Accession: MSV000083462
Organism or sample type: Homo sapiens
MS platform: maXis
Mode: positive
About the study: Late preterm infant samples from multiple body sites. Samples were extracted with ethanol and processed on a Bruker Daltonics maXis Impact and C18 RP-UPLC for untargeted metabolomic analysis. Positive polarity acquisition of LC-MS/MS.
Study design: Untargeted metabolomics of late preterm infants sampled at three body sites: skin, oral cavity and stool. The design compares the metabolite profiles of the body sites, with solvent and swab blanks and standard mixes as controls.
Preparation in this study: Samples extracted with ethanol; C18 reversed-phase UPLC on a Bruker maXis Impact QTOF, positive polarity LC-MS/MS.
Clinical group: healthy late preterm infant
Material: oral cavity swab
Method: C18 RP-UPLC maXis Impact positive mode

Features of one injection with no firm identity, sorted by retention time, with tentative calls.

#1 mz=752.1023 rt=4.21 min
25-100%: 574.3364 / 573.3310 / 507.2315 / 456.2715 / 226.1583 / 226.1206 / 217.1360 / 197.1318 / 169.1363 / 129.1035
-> Low-mass fragments fit 129.1035 C6H13N2O+.

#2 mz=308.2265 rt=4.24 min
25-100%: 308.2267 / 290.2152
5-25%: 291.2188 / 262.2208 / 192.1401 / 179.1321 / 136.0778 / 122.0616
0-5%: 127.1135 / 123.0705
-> Precursor loses H2O to 290.2152, CH2O2 to 262.2208.

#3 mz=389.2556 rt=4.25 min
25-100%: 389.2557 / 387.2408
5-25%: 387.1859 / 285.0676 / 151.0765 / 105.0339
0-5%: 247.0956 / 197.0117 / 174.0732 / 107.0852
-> Unassigned.

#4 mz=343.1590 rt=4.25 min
25-100%: 163.0777 / 105.0347
5-25%: 183.1033 [C8H12FN4+] / 164.0807 / 149.0981 [C7H14FO2+] / 149.0612 [C9H9O2+] / 145.0673 [C7H10FO2+] / 137.0964 / 119.0859 / 106.0380
-> Tentative composition C18H20FN4O2+. This scan alone may not settle the call. Estimated probability 0.76.

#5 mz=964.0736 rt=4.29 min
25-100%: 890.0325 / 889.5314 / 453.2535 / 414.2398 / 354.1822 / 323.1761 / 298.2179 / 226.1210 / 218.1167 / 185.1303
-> No confident match or formula.

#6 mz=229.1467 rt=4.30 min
25-100%: 149.0616 / 105.0348 [C7H5O+]
5-25%: 197.0150 / 150.0653 / 147.1194 / 119.0869 [C9H11+] / 106.0373 / 105.0697 [C8H9+] / 81.0700 [C6H9+] / 79.0548 [C6H7+]
-> Tentative composition C12H21O4+. Another ion of the same compound would help confirm this. Estimated probability 0.85.

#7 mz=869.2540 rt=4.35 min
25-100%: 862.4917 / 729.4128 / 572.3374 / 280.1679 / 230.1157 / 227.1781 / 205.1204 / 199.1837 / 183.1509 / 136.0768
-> Not annotated.

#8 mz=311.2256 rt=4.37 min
25-100%: 149.0615 [C9H9O2+] / 105.0340 [C7H5O+]
5-25%: 169.0759 / 149.0994 / 145.1021 [C11H13+] / 125.0961 [C8H13O+] / 123.0834 / 121.1026 [C9H13+] / 119.0873 [C9H11+]
0-5%: 95.0848 [C7H11+]
-> Tentative composition C18H31O4+. Estimated probability 0.72.

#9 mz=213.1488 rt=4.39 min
25-100%: 149.0604 / 105.0349 [C7H5O+]
5-25%: 150.0644 / 106.0382 / 95.0501 [C6H7O+] / 77.0403
-> Tentative composition C12H21O3+. This spectrum alone may not be enough to confirm it. Estimated probability 0.76.

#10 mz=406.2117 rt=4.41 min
25-100%: 227.1316 / 149.0978 [C10H13O+] / 131.0864 [C10H11+]
5-25%: 245.1400 [C12H21O5+] / 189.1131 [C9H17O4+] / 149.0596 [C9H9O2+] / 143.0717 [C7H11O3+] / 125.0966 [C8H13O+] / 107.0869 [C8H11+] / 95.0503 [C6H7O+]
-> Tentative composition C18H32NO9+. Estimated probability 0.74.

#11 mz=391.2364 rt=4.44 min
25-100%: 373.2271 / 245.1393 [C12H21O5+] / 227.1298 [C12H19O4+] / 217.1447 [C11H21O4+] / 189.1151 / 175.0986 / 125.0971 [C8H13O+] / 111.0817 [C7H11O+] / 97.1013 [C7H13+] / 83.0863 [C6H11+]
-> Tentative composition C19H35O8+.

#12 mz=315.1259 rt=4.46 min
25-100%: 149.0612 [C9H9O2+] / 105.0341 [C7H5O+]
5-25%: 150.0647
-> [M+H]+ of C18H18O5; best candidate, uncertain: Diethylene glycol dibenzoate, O=C(OCCOCCOC(=O)c1ccccc1)c1ccccc1. Estimated probability 0.56.
Possible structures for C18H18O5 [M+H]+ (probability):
Diethylene glycol dibenzoate, O=C(OCCOCCOC(=O)c1ccccc1)c1ccccc1, p=56%
none of these, p=44%

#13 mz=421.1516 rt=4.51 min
25-100%: 421.1520 [precursor]
5-25%: 419.2439 / 215.0257 / 149.0608 [C9H9O2+] / 147.0449 [C9H7O2+] / 105.0341 [C7H5O+]
0-5%: 313.0971 / 258.1038 / 180.9900 / 163.0769 [C10H11O2+]
-> Tentative composition C19H26NaO9+. This scan alone may not settle the call. Estimated probability 0.74.

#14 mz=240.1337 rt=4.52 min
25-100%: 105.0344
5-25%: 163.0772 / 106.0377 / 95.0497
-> Ranked ion formulas (unconfirmed): C11H18N3O3+ (score 0.18, explains 92%).

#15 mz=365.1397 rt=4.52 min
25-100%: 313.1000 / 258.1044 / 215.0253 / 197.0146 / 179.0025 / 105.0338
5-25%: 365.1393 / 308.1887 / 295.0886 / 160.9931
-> Tentative composition C20H22NaO5+. This scan alone may not settle the call. Some main peaks are unassigned, so the spectrum may be mixed.

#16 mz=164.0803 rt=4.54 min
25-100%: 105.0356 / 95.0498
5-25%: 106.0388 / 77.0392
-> Tentative composition C10H11O2+. What was isolated is the M+1 isotope of that ion.

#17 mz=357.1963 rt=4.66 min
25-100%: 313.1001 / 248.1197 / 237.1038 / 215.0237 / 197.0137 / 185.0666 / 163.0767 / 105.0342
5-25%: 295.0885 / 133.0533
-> Not annotated.

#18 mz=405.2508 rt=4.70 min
25-100%: 245.1396 [C12H21O5+] / 227.1301 [C12H19O4+] / 217.1456 [C11H21O4+] / 189.1131 [C9H17O4+] / 171.1024 [C9H15O3+] / 125.0962 [C8H13O+] / 97.1015 [C7H13+]
5-25%: 387.2398 [C20H35O7+] / 107.0860 [C8H11+] / 83.0868 [C6H11+]
-> Tentative composition C20H37O8+.

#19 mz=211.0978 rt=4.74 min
25-100%: 149.0606 [C9H9O2+ (*CCOC(=O)c1ccccc1)] / 105.0342 [C7H5O+ benzoyl]
5-25%: 106.0378 / 95.0493 [C6H7O+]
0-5%: 77.0397 [C6H5+ phenyl]
-> Likely 2-(2-Hydroxyethoxy)ethyl benzoate, O=C(OCCOCCO)c1ccccc1 (C11H14O4, [M+H]+). Likely class: Benzene and substituted derivatives. Estimated probability 0.75.
Possible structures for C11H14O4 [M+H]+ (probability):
2-(2-Hydroxyethoxy)ethyl benzoate, O=C(OCCOCCO)c1ccccc1, p=75%
none of these, p=25%

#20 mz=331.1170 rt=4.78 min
25-100%: 331.1170 [precursor] / 149.0606 [C9H9O2+] / 105.0337 [C7H5O+]
5-25%: 150.0629
-> C16H20NaO6+; most likely C16H20O6 as [M+Na]+. No structure assigned. Estimated probability 0.83.
Possible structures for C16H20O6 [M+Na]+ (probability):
2-[2-(2-prop-2-enoyloxyethoxy)ethoxy]ethyl benzoate, C=CC(=O)OCCOCCOCCOC(=O)c1ccccc1, p=9%
CCOC(=O)CC1(C2(c3ccccc3)OCCO2)OCCO1, p=8%
none of these, p=83%

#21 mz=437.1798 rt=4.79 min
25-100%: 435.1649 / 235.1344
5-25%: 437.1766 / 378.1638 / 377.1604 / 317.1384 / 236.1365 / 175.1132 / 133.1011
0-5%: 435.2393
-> C20H30NaO9+; most likely C20H30O9 as [M+Na]+. No structure assigned.

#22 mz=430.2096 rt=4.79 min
25-100%: 245.1404 [C12H21O5+] / 235.1345 [C14H19O3+] / 227.1293 [C12H19O4+] / 189.1123 [C9H17O4+] / 175.1129 [C12H15O+] / 149.0600 [C9H9O2+] / 125.0968 [C8H13O+]
5-25%: 171.1031 [C9H15O3+] / 133.1013 [C10H13+] / 97.1014 [C7H13+]
-> C20H32NO9+; most likely C20H28O9 as [M+NH4]+. No structure assigned. Likely class: Benzene and substituted derivatives. This scan alone may not settle the call. Estimated probability 0.89.

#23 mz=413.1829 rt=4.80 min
25-100%: 189.1136 [C9H17O4+] / 171.1023 [C9H15O3+] / 149.0601 [C9H9O2+] / 125.0966 [C8H13O+] / 97.1015 [C7H13+]
5-25%: 261.1095 / 259.0993 / 227.1289 [C12H19O4+] / 175.1124 [C12H15O+] / 107.0862 [C8H11+]
-> C20H29O9+; most likely C20H28O9 as [M+H]+. No structure assigned. This scan alone may not settle the call. Estimated probability 0.77.

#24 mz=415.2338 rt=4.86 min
25-100%: 415.2341 [precursor] / 227.1288 [C12H19O4+] / 189.1132 [C9H17O4+] / 171.1034 [C9H15O3+] / 125.0967 [C8H13O+] / 97.1012 [C7H13+]
5-25%: 235.1341 [C14H19O3+] / 175.1137 [C12H15O+] / 135.0806 [C9H11O+] / 107.0858 [C8H11+]
-> Tentative composition C21H35O8+. Estimated probability 0.76.

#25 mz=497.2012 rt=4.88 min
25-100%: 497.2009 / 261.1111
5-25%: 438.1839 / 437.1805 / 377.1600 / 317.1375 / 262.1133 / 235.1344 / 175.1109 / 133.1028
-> Likely metal adduct ion. Estimated probability 0.51.

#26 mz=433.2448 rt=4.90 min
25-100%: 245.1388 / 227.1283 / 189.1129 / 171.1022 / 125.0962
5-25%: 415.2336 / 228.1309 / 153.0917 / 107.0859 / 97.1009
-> Reads as magnesium adduct ion (MgC18H39N3O5S+). Estimated probability 0.54.

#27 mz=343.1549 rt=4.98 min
25-100%: 163.0755 [C10H11O2+] / 149.0607 [C9H9O2+] / 105.0328 [C7H5O+]
5-25%: 215.0216 / 193.1256 / 179.0710 [C10H11O3+] / 164.0790 / 135.0442 [C8H7O2+] / 106.0377 / 95.0498 [C6H7O+]
-> C20H23O5+; most likely C20H22O5 as [M+H]+. No structure assigned. Estimated probability 0.79.
Possible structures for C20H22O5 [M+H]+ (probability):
Di(propylene glycol) dibenzoate, CC(COCC(C)OC(=O)c1ccccc1)OC(=O)c1ccccc1, p=30%
2-(2-benzoyloxypropoxy)propyl benzoate, CC(COC(=O)c1ccccc1)OCC(C)OC(=O)c1ccccc1, p=16%
3-(3-benzoyloxypropoxy)propyl benzoate, O=C(OCCCOCCCOC(=O)c1ccccc1)c1ccccc1, p=12%
2-(1-benzoyloxypropan-2-yloxy)propyl benzoate, CC(COC(=O)c1ccccc1)OC(C)COC(=O)c1ccccc1, p=8%
none of these, p=34%

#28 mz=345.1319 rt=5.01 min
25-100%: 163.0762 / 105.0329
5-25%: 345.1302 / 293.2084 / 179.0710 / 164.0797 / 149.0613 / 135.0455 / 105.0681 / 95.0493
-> Ranked ion formulas (unconfirmed): C17H22NaO6+ (score 0.12, explains 79%). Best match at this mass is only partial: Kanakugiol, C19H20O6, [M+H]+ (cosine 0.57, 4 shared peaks).

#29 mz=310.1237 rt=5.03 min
25-100%: 166.9573 [C3H4O4PS+] / 116.0165 [C4H6NOS+]
5-25%: 215.0194 / 184.9672 / 165.0942 / 149.0601 / 118.0321 [C4H8NOS+] / 105.0335 [C7H5O+] / 100.0214 [C4H6NS+] / 71.0122
-> Tentative composition C12H25NO4PS+. Estimated probability 0.67.
Possible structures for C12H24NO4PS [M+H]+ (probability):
CCCCOP(=O)(OCCCC)SC=CC(=O)NC (in silico), p=13%
none of these, p=87%

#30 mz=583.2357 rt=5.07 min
25-100%: 583.2363 [precursor] / 523.2151 [C24H36NaO11+] / 463.1939 / 201.1278 [C14H17O+]
5-25%: 524.2180 / 464.1964 / 403.1727 [C20H28NaO7+] / 343.1526 [C18H24NaO5+] / 261.1469 / 143.0852 [C11H11+]
-> Tentative composition C26H40NaO13+. Estimated probability 0.58.

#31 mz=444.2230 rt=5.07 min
25-100%: 149.0596 [C9H9O2+]
5-25%: 333.0919 / 233.0791 / 227.1285 [C12H19O4+] / 193.0858 [C11H13O3+] / 163.0743 / 159.0660 [C7H11O4+] / 150.0620 / 145.0492 [C6H9O4+] / 105.0334 [C7H5O+]
-> C21H34NO9+; most likely C21H30O9 as [M+NH4]+. No structure assigned. This scan alone may not settle the call. Estimated probability 0.73.

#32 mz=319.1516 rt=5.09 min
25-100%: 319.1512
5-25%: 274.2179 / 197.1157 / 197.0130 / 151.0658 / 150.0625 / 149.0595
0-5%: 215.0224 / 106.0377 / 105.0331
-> C16H24NaO5+; most likely C16H24O5 as [M+Na]+. No structure assigned.

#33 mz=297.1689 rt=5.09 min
25-100%: 163.0751 [C10H11O2+] / 105.0329 [C7H5O+]
5-25%: 233.0331 / 215.0230 / 197.0109 / 178.9995 / 160.9931 / 149.0589 [C9H9O2+] / 137.0952 [C9H13O+] / 119.0857 [C9H11+]
-> C16H25O5+; most likely C16H24O5 as [M+H]+. No structure assigned. Another ion of the same compound would help confirm this. Estimated probability 0.72.

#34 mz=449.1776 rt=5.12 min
25-100%: 149.0597 [C9H9O2+] / 149.0233 [C8H5O3+]
5-25%: 449.1784 [precursor] / 241.1438 / 227.1276 / 150.0630 / 105.0332 [C7H5O+]
0-5%: 133.0641
-> Tentative composition C21H30NaO9+. This scan alone may not settle the call. Estimated probability 0.85.
